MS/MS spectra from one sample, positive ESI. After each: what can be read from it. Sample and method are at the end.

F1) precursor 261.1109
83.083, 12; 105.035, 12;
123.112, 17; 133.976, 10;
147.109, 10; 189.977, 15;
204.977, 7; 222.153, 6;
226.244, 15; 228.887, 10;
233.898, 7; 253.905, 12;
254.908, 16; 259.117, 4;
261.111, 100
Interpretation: Best ion formula, uncertain: C13H18NaO4+. A better scan would help confirm this. tR 7.0 min.

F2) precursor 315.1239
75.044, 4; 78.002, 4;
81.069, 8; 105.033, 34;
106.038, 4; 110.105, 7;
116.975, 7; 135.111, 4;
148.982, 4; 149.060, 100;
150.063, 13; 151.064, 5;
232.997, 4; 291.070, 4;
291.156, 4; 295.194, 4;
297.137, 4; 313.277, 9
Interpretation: [M+H]+ of C18H18O5; a weak lead is Diethylene glycol dibenzoate, O=C(OCCOCCOC(=O)c1ccccc1)c1ccccc1 or something close to it. A better scan would help confirm this. tR 7.1 min.
Peak assignments: 75.044 = C3H7O2+; 105.033 = C7H5O+; 149.060 = C9H9O2+
Possible structures for C18H18O5 [M+H]+ (probability): 0.39 Diethylene glycol dibenzoate, O=C(OCCOCCOC(=O)c1ccccc1)c1ccccc1; 0.61 other

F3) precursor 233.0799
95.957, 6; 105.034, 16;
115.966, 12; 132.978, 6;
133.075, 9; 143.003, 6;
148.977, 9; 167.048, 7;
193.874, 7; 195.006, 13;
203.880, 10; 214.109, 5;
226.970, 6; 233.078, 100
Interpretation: Best ion formula, uncertain: C11H14NaO4+. This ion alone may not settle the call. tR 6.9 min.

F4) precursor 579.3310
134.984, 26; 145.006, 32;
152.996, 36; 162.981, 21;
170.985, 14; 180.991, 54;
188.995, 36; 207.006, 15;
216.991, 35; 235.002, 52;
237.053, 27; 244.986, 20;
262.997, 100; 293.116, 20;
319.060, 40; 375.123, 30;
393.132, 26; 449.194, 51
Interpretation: Best ion formula, uncertain: C28H52O10P+. tR 7.0 min.
Peak assignments: 134.984 = C3H4O4P+; 145.006 = C5H6O3P+; 152.996 = C3H6O5P+; 170.985 = C6H4O4P+; 180.991 = C4H6O6P+; 188.995 = C6H6O5P+; 207.006 = C6H8O6P+; 237.053 = C8H14O6P+; 244.986 = C8H6O7P+; 262.997 = C8H8O8P+; 293.116 = C12H22O6P+; 393.132 = C16H26O9P+; 449.194 = C20H34O9P+

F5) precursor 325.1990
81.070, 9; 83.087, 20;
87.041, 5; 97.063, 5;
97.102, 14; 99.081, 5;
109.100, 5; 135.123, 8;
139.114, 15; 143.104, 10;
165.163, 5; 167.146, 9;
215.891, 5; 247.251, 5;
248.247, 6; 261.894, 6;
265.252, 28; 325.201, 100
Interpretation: Small ions: 81.070 C6H9+. No formula scored well. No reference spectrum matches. tR 7.3 min.

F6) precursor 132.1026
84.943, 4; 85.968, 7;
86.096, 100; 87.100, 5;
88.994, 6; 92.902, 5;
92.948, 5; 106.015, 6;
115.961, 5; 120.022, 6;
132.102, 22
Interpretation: C6H14NO2+; most likely C6H13NO2 as [M+H]+. No structure assigned. Class: Carboxylic acids and derivatives. A better scan would help confirm this. tR 6.9 min.
Peak assignments: 86.096 = C5H12N+; 132.102 = precursor
Possible structures for C6H13NO2 [M+H]+ (probability): 0.47 Leucine, CC(C)CC(N)C(=O)O; 0.06 Isoleucine, CCC(C)C(N)C(=O)O; 0.47 other

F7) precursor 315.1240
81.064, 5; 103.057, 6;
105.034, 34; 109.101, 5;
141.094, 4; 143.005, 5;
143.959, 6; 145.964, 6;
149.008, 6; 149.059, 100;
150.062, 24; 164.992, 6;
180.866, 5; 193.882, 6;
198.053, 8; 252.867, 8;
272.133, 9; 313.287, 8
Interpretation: [M+H]+ of C18H18O5; a weak lead is Diethylene glycol dibenzoate, O=C(OCCOCCOC(=O)c1ccccc1)c1ccccc1 or something close to it. A better scan would help confirm this. tR 7.1 min.
Peak assignments: 105.034 = C7H5O+; 109.101 = C8H13+; 149.059 = C9H9O2+
Possible structures for C18H18O5 [M+H]+ (probability): 0.39 Diethylene glycol dibenzoate, O=C(OCCOCCOC(=O)c1ccccc1)c1ccccc1; 0.61 other

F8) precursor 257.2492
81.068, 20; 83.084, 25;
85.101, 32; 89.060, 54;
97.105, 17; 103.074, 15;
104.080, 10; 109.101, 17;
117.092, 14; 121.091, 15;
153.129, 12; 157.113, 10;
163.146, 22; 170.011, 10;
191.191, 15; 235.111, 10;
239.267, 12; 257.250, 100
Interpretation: Small ions: 89.060 C4H9O2+, 85.101 C6H13+. No formula scored well. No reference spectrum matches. tR 7.2 min.

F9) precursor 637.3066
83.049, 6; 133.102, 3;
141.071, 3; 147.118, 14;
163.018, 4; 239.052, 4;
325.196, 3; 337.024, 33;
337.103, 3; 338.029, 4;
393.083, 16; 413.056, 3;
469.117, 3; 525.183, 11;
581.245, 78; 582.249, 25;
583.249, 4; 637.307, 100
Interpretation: Best ion formula, uncertain: C33H51O8P2+. tR 7.1 min.
Peak assignments: 83.049 = C5H7O+; 147.118 = C11H15+; 337.024 = C11H15O8P2+; 525.183 = C25H35O8P2+; 581.245 = C29H43O8P2+; 637.307 = precursor
Possible structures for C33H50O8P2 [M+H]+ (probability): 0.47 CC(C)(C)c1ccc(OP2(=O)OCC3(CO2)COP(=O)(Oc2ccc(C(C)(C)C)cc2C(C)(C)C)OC3)c(C(C)(C)C)c1; 0.53 other

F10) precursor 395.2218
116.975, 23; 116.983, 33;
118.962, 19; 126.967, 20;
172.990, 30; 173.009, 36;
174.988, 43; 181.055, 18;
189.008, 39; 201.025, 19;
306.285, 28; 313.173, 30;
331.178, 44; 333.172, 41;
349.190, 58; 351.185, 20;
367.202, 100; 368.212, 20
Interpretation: No formula scored well. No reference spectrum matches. tR 7.2 min.

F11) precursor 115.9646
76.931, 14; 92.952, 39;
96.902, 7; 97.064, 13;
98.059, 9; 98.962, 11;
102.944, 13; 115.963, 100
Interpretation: Reads as inorganic or metal-containing ion. tR 7.2 min.

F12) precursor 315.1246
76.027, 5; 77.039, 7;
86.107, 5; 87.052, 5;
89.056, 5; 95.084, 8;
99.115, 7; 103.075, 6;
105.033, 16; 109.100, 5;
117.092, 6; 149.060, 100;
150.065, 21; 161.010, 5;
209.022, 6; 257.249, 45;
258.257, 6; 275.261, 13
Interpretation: C18H19O5+; most likely C18H18O5 as [M+H]+. No structure assigned. tR 7.2 min.
Peak assignments: 77.039 = C6H5+; 103.075 = C5H11O2+; 105.033 = C7H5O+; 117.092 = C6H13O2+; 149.060 = C9H9O2+
Possible structures for C18H18O5 [M+H]+ (probability): 0.43 Diethylene glycol dibenzoate, O=C(OCCOCCOC(=O)c1ccccc1)c1ccccc1; 0.57 other

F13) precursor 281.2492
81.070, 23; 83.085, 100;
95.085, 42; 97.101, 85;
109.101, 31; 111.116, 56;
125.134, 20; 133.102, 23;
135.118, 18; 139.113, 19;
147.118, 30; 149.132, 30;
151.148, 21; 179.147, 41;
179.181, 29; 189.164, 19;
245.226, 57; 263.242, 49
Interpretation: The ion is C18H33O2+. A better scan would help confirm this. tR 6.9 min.

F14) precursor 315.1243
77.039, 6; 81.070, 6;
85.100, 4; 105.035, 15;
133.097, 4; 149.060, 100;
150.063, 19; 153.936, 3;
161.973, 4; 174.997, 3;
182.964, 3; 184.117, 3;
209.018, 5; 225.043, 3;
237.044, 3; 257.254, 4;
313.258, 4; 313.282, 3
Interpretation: [M+H]+ of C18H18O5; a weak lead is Diethylene glycol dibenzoate, O=C(OCCOCCOC(=O)c1ccccc1)c1ccccc1 or something close to it. A better scan would help confirm this. tR 7.1 min.
Peak assignments: 77.039 = C6H5+; 81.070 = C6H9+; 149.060 = C9H9O2+
Possible structures for C18H18O5 [M+H]+ (probability): 0.39 Diethylene glycol dibenzoate, O=C(OCCOCCOC(=O)c1ccccc1)c1ccccc1; 0.61 other

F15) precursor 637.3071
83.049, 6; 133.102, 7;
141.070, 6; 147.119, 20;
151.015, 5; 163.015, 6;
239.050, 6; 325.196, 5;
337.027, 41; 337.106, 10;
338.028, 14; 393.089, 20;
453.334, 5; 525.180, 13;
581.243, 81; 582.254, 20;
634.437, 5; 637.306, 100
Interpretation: Best ion formula, uncertain: C33H51O8P2+. tR 7.1 min.
Peak assignments: 83.049 = C5H7O+; 133.102 = C10H13+; 141.070 = C11H9+; 151.015 = C4H8O4P+; 325.196 = C25H25+; 337.027 = C18H10O5P+; 525.180 = C25H35O8P2+; 581.243 = C29H43O8P2+; 582.254 = C29H44O8P2+•; 637.306 = precursor
Possible structures for C33H50O8P2 [M+H]+ (probability): 0.48 CC(C)(C)c1ccc(OP2(=O)OCC3(CO2)COP(=O)(Oc2ccc(C(C)(C)C)cc2C(C)(C)C)OC3)c(C(C)(C)C)c1; 0.52 other

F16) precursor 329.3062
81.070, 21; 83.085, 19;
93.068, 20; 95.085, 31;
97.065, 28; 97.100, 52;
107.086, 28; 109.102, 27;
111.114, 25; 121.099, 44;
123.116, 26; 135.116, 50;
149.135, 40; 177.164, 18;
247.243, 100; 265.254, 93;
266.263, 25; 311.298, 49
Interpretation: The ion is C20H41O3+. A better scan would help confirm this. tR 7.2 min.
Peak assignments: 81.070 = C6H9+; 83.085 = C6H11+; 97.065 = C6H9O+; 107.086 = C8H11+; 109.102 = C8H13+; 135.116 = C10H15+; 177.164 = C13H21+; 247.243 = C18H31+; 265.254 = C18H33O+

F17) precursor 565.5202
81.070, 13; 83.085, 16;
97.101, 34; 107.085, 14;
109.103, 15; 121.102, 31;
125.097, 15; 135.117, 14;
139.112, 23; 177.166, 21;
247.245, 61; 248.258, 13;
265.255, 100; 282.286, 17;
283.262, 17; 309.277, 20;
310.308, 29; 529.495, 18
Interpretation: The ion is C36H69O4+. A better scan would help confirm this. tR 7.3 min.

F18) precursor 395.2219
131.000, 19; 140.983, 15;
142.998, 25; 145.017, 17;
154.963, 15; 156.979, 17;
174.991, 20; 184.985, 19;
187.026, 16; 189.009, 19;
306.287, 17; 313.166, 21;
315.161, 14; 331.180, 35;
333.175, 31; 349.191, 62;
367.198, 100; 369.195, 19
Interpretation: Small ions: 142.998 C5H3O5+. No formula scored well. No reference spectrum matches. tR 7.2 min.

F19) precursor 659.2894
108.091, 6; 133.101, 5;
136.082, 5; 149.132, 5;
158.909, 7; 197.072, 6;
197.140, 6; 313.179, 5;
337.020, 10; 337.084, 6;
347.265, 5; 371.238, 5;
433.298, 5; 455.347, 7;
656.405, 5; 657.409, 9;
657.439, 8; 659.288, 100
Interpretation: Best ion formula, uncertain: C33H50NaO8P2+. This ion alone may not settle the call. tR 7.1 min.

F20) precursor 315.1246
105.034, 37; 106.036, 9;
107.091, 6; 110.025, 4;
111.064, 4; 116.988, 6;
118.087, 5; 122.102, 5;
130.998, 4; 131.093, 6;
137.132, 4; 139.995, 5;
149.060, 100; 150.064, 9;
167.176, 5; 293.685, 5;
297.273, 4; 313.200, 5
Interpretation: Likely Diethylene glycol dibenzoate, O=C(OCCOCCOC(=O)c1ccccc1)c1ccccc1 or a close isomer (C18H18O5, [M+H]+). tR 7.0 min.
Peak assignments: 105.034 = C7H5O+; 130.998 = C4H3O5+; 149.060 = C9H9O2+
Possible structures for C18H18O5 [M+H]+ (probability): 0.43 Diethylene glycol dibenzoate, O=C(OCCOCCOC(=O)c1ccccc1)c1ccccc1; 0.57 other

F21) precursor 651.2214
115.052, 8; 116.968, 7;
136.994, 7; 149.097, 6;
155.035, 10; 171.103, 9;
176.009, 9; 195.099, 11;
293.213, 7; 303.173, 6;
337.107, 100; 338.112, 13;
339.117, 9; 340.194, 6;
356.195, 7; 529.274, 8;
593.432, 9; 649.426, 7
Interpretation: Best ion formula, uncertain: C36H36NaO10+. A better scan would help confirm this. tR 6.9 min.
Peak assignments: 149.097 = C10H13O+; 155.035 = C7H7O4+; 171.103 = C9H15O3+; 195.099 = C9H16NaO3+; 303.173 = C20H24NaO+; 337.107 = C18H18NaO5+; 339.117 = C27H15+

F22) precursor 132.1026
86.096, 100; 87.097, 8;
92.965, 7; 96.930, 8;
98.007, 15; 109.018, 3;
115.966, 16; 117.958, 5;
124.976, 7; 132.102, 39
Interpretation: [M+H]+ of C6H13NO2; a weak lead is Leucine, CC(C)CC(N)C(=O)O or something close to it. Class: Carboxylic acids and derivatives. tR 6.9 min.
Peak assignments: 86.096 = C5H12N+; 132.102 = precursor
Possible structures for C6H13NO2 [M+H]+ (probability): 0.51 Leucine, CC(C)CC(N)C(=O)O; 0.07 Isoleucine, CCC(C)C(N)C(=O)O; 0.42 other

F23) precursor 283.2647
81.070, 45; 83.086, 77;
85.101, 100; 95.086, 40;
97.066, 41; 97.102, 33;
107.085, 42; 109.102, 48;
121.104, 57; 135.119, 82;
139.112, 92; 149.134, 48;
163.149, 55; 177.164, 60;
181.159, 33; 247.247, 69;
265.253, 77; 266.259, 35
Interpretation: The ion is C18H35O2+. A better scan would help confirm this. tR 7.3 min.

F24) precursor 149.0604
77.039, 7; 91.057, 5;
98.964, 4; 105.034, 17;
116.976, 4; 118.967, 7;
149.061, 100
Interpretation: Tentatively Cinnamic acid, O=C(O)C=Cc1ccccc1 (C9H8O2, [M+H]+). tR 6.9 min.
Peak assignments: 77.039 = C6H5+; 105.034 = C7H5O+; 149.061 = precursor
Possible structures for C9H8O2 [M+H]+ (probability): 0.61 Cinnamic acid, O=C(O)C=Cc1ccccc1; 0.08 Vinyl benzoate, C=COC(=O)c1ccccc1; 0.31 other

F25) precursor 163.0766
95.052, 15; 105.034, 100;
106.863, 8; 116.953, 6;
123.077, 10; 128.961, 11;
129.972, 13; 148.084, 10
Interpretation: The ion is C10H11O2+. A better scan would help confirm this. tR 7.1 min.
Peak assignments: 105.034 = C7H5O+
Possible structures (probability): 0.30 Benzoylacetone, CC(=O)CC(=O)c1ccccc1 as [M+H]+; 0.05 2-hydroxypropyl benzoate, CC(O)COC(=O)c1ccccc1 as [M+H-H2O]+; 0.03 Allyl benzoate, C=CCOC(=O)c1ccccc1 as [M+H]+; 0.62 other

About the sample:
Source: Homo sapiens
Mass spectrometer: maXis
Preparation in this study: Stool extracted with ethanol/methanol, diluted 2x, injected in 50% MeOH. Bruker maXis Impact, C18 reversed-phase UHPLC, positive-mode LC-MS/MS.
Clinical group: vaginal birth
Treatment: antibiotic use within <6 months
Extract: 90% EtOH
Material: stool
Title: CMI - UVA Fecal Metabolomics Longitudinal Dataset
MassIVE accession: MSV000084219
